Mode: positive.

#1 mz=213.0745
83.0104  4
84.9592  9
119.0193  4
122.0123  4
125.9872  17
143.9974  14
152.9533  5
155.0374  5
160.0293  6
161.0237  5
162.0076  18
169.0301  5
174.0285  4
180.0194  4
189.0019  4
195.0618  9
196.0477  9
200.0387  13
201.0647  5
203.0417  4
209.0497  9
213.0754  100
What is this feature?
Losses from the precursor: NH3 to 196.0477, C3H9NO2 to 122.0123. Ion formula probably C6H14KN4O2+. Another ion of the same compound would help confirm this. RT = 0.3 min

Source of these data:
Sample origin: Citrus sinensis
Mass spectrometer: maXis 4G
Preparation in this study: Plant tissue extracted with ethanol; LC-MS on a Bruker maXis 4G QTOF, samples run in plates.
Hlb disease rating: 4
Health: Sick
Strain: Ruby Red
Material: Leaf
Genotype: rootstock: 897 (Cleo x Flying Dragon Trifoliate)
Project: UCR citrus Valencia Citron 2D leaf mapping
